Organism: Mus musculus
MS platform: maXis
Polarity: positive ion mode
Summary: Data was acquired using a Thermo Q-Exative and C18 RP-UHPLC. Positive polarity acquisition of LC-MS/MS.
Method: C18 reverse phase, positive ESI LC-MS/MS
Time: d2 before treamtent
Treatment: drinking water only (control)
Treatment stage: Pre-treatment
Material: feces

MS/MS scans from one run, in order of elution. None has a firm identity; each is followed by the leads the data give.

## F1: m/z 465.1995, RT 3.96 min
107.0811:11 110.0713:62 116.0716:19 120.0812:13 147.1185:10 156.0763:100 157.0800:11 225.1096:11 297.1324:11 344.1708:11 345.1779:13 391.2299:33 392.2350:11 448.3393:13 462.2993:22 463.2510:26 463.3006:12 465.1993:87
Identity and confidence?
Best ion formula, uncertain: C24H30N2NaO6+. This ion alone may not settle the call.

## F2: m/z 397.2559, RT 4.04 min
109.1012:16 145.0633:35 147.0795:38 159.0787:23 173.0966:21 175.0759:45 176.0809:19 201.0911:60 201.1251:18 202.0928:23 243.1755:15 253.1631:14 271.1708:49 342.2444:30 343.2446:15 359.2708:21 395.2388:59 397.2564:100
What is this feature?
Fragments with one fitting formula: 109.1012 C8H13+.

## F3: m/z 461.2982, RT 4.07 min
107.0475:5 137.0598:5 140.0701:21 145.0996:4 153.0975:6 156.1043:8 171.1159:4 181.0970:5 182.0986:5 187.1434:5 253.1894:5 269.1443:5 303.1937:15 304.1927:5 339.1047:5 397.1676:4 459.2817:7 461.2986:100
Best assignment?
Fragments with one fitting formula: 171.1159 C13H15+.

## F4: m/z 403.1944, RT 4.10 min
86.0960:5 91.0548:4[C7H7+] 95.0841:5 105.0705:6[C8H9+] 162.0596:5 177.0536:10[C10H9O3+] 184.0747:4 197.1358:5 273.1671:16[C12H26NaO5+ (C5H6O4 lost)] 279.1279:5 283.0555:5 331.1736:100 332.1775:27 345.1910:9[C17H29O7+ (H3NaO2 lost)] 356.2386:5 369.2515:5 401.2932:11 403.1942:54[C17H32NaO9+ precursor]
What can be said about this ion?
Likely formula C17H32O9 ([M+Na]+, ion C17H32NaO9+). This scan alone may not settle the call. (p = 0.77).
Structure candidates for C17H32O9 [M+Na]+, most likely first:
  C=CCOCCOCCOCCOCCOCCOCCOCC(=O)O 0.15
  C=COCCOCCOCCOCCOCCOCCOCCC(=O)O 0.09
  C=CC(=O)OCCOCCOCCOCCOCCOCCOCCO 0.03
  not listed 0.73

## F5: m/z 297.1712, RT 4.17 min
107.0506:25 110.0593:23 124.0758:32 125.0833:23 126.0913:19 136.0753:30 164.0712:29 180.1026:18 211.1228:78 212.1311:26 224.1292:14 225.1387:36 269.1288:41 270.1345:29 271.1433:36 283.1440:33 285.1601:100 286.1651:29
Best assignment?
Fragments with one fitting formula: 126.0913 C7H12NO+, 124.0758 C7H10NO+.

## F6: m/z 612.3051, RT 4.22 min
116.0704:10[C5H10NO2+] 120.0831:10 180.1020:9[C10H14NO2+] 201.1243:7[C12H18NaO+] 210.0775:35[C13H10N2O+•] 261.1565:9[C13H22N2NaO2+] 263.1369:17[C12H20N2NaO3+] 311.1739:8 323.1594:15[C16H23N2O5+] 351.1550:17 352.1627:7[C18H23N3NaO3+] 365.1484:11 366.1562:13[C22H21N3NaO+] 486.2483:8[C28H35N2NaO4+•] 490.2299:9[C26H33N3NaO5+ (C8H10O lost)] 567.3124:8 610.3049:7 612.3011:100[C34H43N3NaO6+ precursor]
Identity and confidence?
Best ion formula, uncertain: C34H43N3NaO6+. This ion alone may not settle the call. (p = 0.66)

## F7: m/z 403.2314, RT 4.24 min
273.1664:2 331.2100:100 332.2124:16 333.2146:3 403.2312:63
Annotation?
Likely formula C18H36O8 ([M+Na]+, ion C18H36NaO8+). (p = 0.85).
Structure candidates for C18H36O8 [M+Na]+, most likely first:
  CC(O)COC(C)COC(C)COC(C)COC(C)COCCC(=O)O 0.30
  CCC(C)COCCOCCOCCOCCOCCOCCC(=O)O 0.12
  CC(O)COC(C)COC(C)COC(C)COC(C)COC(C)C(=O)O (in silico) 0.03
  not listed 0.55

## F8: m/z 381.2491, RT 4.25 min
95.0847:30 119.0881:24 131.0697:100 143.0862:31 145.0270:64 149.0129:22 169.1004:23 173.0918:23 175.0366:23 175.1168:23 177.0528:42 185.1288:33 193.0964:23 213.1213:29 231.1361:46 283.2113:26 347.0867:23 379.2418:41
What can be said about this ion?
Best ion formula, uncertain: C18H37O8+. This ion alone may not settle the call. Much of the strong signal is not assigned to this ion.

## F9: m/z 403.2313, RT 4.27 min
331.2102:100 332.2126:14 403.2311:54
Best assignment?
Likely formula C18H36O8 ([M+Na]+, ion C18H36NaO8+). (p = 0.85).
Structure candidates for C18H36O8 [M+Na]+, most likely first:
  CC(O)COC(C)COC(C)COC(C)COC(C)COCCC(=O)O 0.30
  CCC(C)COCCOCCOCCOCCOCCOCCC(=O)O 0.12
  CC(O)COC(C)COC(C)COC(C)COC(C)COC(C)C(=O)O (in silico) 0.03
  not listed 0.55

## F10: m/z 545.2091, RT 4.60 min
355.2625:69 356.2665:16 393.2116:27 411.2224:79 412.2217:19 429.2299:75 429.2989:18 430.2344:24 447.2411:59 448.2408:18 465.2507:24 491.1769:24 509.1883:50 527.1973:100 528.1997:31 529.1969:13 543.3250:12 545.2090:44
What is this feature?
Precursor loses H2O to 527.1973, 2 H2O to 509.1883, 3 H2O to 491.1769, SO3 to 465.2507.

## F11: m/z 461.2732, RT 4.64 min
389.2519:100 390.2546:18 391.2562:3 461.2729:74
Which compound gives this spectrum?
Likely formula C21H42O9 ([M+Na]+, ion C21H42NaO9+). (p = 0.78).
Structure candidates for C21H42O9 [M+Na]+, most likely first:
  CC(O)COC(C)COC(C)COC(C)COC(C)COC(C)COCCC(=O)O 0.24
  CC(O)COC(C)COC(C)COC(C)COC(C)COC(C)COC(C)C(=O)O (in silico) 0.11
  not listed 0.65

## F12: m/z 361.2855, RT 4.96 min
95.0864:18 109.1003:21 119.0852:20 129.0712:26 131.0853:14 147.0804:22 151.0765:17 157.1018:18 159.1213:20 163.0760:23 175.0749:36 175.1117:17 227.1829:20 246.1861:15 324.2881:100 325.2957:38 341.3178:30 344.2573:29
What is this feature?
Composition C22H37N2O2+; not identified further. This scan alone may not settle the call.

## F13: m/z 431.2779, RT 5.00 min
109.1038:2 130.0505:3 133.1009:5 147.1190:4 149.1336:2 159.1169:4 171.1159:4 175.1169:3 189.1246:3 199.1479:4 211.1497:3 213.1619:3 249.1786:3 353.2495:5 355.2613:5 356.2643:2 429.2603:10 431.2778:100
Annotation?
Composition C24H40NaO5+; not identified further.

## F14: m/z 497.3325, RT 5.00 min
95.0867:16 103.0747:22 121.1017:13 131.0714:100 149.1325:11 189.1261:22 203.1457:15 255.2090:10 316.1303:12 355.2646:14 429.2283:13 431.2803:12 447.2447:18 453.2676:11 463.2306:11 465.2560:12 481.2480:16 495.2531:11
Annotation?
Best ion formula, uncertain: C24H49O10+. This ion alone may not settle the call.

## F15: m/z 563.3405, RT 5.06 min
120.0801:3[C8H10N+] 145.1075:2 159.1160:3[C12H15+] 217.1604:3 271.1926:2 337.2549:3 355.2647:4 421.1441:2 446.2317:3 491.3184:65[C24H44N4NaO5+ (C3H4O2 lost)] 492.3246:14 493.3256:3 494.3333:3 519.2625:4 520.2512:4 560.3727:3 561.3260:4 563.3406:100[C27H48N4NaO7+ precursor]
Which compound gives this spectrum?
Best ion formula, uncertain: C27H48N4NaO7+. This scan alone may not settle the call. (p = 0.77)

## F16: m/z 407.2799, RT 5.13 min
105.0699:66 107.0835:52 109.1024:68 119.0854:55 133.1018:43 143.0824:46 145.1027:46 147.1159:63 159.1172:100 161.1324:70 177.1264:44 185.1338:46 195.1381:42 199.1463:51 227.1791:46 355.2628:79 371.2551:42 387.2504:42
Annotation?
Composition C24H39O5+; not identified further.

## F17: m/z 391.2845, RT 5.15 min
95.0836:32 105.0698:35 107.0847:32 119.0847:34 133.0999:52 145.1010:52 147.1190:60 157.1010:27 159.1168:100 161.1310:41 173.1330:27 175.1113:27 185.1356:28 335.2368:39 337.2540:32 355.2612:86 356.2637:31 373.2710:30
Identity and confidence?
Likely formula C24H38O4 ([M+H]+, ion C24H39O4+).

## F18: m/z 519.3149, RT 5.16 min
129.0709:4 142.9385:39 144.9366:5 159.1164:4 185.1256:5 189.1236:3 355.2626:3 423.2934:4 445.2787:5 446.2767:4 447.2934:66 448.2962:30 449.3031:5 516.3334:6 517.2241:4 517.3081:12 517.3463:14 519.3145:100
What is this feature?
Best ion formula, uncertain: C24H48NaO10+. This scan alone may not settle the call.

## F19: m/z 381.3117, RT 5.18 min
123.0800:12[C8H11O+] 135.0810:19[C9H11O+] 151.0755:46[C9H11O2+] 163.0753:62[C10H11O2+] 165.0921:14 175.1126:11[C12H15O+] 177.0923:13 178.0874:11 187.1129:12 229.1949:11 247.2074:22 257.1910:21 275.2000:39 292.2271:31[C18H30NO2+ (C4H11NO lost)] 346.2740:100[C22H36NO2+ (H2O + NH3 lost)] 347.2769:18 363.3005:75[C22H39N2O2+ (H2O lost)] 364.3047:11
Annotation?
Best ion formula, uncertain: C22H41N2O3+. (p = 0.55)

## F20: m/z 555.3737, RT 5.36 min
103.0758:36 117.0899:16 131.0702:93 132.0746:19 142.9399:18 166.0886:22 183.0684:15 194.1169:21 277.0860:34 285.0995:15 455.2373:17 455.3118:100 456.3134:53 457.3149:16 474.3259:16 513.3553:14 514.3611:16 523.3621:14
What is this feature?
Fragments with one fitting formula: 131.0702 C6H11O3+, 103.0758 C5H11O2+.

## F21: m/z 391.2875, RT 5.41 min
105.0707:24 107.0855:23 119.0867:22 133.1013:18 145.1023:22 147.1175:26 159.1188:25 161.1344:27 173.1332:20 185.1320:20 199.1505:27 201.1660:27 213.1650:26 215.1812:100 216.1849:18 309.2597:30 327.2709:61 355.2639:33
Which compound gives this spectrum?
Precursor loses CH2O2 + H2O to 327.2709. Fragments with one fitting formula: 173.1332 C13H17+, 147.1175 C11H15+, 133.1013 C10H13+, 107.0855 C8H11+.

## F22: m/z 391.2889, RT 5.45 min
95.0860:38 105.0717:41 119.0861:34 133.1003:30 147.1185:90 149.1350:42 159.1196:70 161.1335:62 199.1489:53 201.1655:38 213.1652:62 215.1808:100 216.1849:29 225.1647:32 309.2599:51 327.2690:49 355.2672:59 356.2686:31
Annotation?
Precursor loses 2 H2O to 355.2672. Fragments with one fitting formula: 133.1003 C10H13+, 119.0861 C9H11+, 95.0860 C7H11+.

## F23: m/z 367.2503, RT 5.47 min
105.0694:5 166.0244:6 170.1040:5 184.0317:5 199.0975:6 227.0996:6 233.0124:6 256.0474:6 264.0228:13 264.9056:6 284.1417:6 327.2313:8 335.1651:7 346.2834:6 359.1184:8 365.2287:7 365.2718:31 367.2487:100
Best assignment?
Fragments with one fitting formula: 166.0244 C6H4N3O3+, 105.0694 C8H9+.

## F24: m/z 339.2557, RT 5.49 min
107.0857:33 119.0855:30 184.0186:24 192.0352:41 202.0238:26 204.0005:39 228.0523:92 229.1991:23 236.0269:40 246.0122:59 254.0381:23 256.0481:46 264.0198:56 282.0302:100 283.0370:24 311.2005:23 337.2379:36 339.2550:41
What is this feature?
Fragments with one fitting formula: 119.0855 C9H11+, 107.0857 C8H11+.

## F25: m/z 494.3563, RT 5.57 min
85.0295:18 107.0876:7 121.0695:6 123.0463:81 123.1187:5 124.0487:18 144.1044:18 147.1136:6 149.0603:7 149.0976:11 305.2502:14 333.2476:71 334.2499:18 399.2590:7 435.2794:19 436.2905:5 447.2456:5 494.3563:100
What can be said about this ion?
No annotation.
